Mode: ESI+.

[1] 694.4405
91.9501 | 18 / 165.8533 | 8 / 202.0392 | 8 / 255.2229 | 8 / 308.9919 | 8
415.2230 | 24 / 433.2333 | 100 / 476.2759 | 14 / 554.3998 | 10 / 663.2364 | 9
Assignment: Tentative formulas, best first: C38H65NO8P+ 0.09. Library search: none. Retention 4.7 min. Collision energy 27.5.

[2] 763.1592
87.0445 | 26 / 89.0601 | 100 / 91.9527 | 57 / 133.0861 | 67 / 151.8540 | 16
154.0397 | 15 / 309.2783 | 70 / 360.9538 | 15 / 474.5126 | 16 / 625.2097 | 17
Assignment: By mass alone: 89.0601 C4H9O2+, 87.0445 C4H7O2+. Possible markers: 89.0601 (polyethylene glycol unit). No confident formula. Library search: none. Retention 3.5 min. Collision energy 27.5.

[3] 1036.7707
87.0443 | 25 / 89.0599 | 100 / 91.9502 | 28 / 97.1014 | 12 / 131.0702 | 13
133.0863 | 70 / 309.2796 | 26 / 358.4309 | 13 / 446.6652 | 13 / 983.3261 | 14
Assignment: By mass alone: 97.1014 C7H13+, 89.0599 C4H9O2+, 87.0443 C4H7O2+. Possible markers: 89.0599 (polyethylene glycol unit). No confident formula. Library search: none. Retention 5.1 min. Collision energy 27.5.

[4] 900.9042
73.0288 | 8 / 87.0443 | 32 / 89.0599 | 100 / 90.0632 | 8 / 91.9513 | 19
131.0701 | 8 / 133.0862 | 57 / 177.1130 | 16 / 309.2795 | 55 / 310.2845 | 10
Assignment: By mass alone: 89.0599 C4H9O2+, 87.0443 C4H7O2+, 73.0288 C3H5O2+. Possible markers: 89.0599 (polyethylene glycol unit). No confident formula. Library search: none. Retention 3.2 min. Collision energy 27.5.

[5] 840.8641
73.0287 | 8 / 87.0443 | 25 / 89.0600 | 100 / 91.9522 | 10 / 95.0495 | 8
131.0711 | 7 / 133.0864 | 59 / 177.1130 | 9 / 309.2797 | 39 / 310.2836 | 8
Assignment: By mass alone: 89.0600 C4H9O2+, 87.0443 C4H7O2+, 73.0287 C3H5O2+. Possible markers: 89.0600 (polyethylene glycol unit). No confident formula. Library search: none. The spectrum may be mixed. Retention 3.4 min. Collision energy 27.5.

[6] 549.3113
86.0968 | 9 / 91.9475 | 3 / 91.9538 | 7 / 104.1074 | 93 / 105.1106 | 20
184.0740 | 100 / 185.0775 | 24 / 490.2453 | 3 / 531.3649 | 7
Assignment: By mass alone: 104.1074 C5H14NO+, 86.0968 C5H12N+. Possible markers: 104.1074 (choline). No confident formula. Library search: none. The spectrum may be mixed. Retention 3.7 min. Collision energy 27.5.

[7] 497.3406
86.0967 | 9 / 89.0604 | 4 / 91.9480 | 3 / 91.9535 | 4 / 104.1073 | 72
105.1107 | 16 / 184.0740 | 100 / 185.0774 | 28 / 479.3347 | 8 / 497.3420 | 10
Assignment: Ion formula probably C24H51NO7P+. The selected precursor is its M+1 isotope peak. Retention 4.1 min. Collision energy 27.5.

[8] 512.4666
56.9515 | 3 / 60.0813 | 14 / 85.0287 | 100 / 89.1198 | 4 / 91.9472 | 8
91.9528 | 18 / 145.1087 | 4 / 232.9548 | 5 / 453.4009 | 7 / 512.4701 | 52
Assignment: Composition C31H62NO4+; not identified further. Likely class: Fatty Acyls. This scan alone may not settle the call. Retention 6.9 min. Collision energy 27.5.
Annotated peaks: 512.4701 precursor; 85.0287 C4H5O2+; 60.0813 C3H10N+

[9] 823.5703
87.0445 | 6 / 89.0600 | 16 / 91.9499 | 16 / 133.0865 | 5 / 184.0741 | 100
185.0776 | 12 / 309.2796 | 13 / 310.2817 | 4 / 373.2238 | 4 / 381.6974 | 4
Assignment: By mass alone: 89.0600 C4H9O2+, 87.0445 C4H7O2+. Possible markers: 89.0600 (polyethylene glycol unit). No confident formula. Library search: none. Retention 6.0 min. Collision energy 27.5.

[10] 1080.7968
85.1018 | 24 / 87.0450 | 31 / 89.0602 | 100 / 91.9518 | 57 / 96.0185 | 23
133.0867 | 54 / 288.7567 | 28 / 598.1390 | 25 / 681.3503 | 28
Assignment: By mass alone: 96.0185 C3H2N3O+, 89.0602 C4H9O2+, 87.0450 C4H7O2+, 85.1018 C6H13+. Possible markers: 89.0602 (polyethylene glycol unit). No confident formula. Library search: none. Retention 5.1 min. Collision energy 27.5.

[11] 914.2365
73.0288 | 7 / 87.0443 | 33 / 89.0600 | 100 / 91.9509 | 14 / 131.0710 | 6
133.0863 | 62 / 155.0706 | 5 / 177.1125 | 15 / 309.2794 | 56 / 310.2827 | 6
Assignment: By mass alone: 89.0600 C4H9O2+, 87.0443 C4H7O2+, 73.0288 C3H5O2+. Possible markers: 89.0600 (polyethylene glycol unit). No confident formula. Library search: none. The spectrum may be mixed. Retention 3.3 min. Collision energy 27.5.

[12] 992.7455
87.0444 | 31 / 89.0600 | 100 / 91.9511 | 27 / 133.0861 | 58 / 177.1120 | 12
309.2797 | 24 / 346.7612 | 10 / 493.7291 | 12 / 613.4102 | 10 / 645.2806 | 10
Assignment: Ion formula probably C50H106NO17+. This spectrum alone may not be enough to confirm it. Retention 5.2 min. Collision energy 27.5.
Candidates for C50H102O17 [M+NH4]+, with the chance of each: 23% CCCCCCCCCCCCCCCCCCOCCOCCOCCOCCOCCOCCOCCOCCOCCOCCOCCOCCOCCOCCOCCOCCO; 77% something else
Annotated peaks: 309.2797 C20H37O2+; 177.1120 C8H17O4+; 133.0861 C6H13O3+; 89.0600 C4H9O2+; 87.0444 C4H7O2+

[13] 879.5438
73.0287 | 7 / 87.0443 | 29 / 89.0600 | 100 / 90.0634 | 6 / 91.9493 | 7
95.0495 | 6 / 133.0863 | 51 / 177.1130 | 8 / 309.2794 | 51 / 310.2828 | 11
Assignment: By mass alone: 89.0600 C4H9O2+, 87.0443 C4H7O2+, 73.0287 C3H5O2+. Possible markers: 89.0600 (polyethylene glycol unit). No confident formula. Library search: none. The spectrum may be mixed. Retention 3.1 min. Collision energy 27.5.

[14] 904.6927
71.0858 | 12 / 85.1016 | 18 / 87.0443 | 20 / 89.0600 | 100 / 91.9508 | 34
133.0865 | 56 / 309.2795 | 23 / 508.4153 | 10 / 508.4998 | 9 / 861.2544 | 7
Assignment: By mass alone: 89.0600 C4H9O2+, 87.0443 C4H7O2+, 85.1016 C6H13+, 71.0858 C5H11+. Possible markers: 89.0600 (polyethylene glycol unit). No confident formula. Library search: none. Retention 5.3 min. Collision energy 27.5.

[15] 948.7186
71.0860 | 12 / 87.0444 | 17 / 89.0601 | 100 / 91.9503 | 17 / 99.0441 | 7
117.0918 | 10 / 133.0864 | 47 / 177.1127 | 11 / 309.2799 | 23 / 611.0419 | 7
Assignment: Likely formula C48H98O16 ([M+NH4]+, ion C48H102NO16+). Retention 5.2 min. Collision energy 27.5.
Candidates for C48H98O16 [M+NH4]+, with the chance of each: 48% CCCCCCCCCCCCCCCCCCOCCOCCOCCOCCOCCOCCOCCOCCOCCOCCOCCOCCOCCOCCOCCO; 52% something else
Annotated peaks: 309.2799 C20H37O2+; 177.1127 C8H17O4+; 133.0864 C6H13O3+; 117.0918 C6H13O2+; 99.0441 C5H7O2+; 89.0601 C4H9O2+; 87.0444 C4H7O2+; 71.0860 C5H11+

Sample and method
Species: Mus musculus
Instrument: Thermo Q Exactive Orbitrap
Sample: treatment: vehicle; medium: control diet; material: blood plasma; diet: ctrl
Title: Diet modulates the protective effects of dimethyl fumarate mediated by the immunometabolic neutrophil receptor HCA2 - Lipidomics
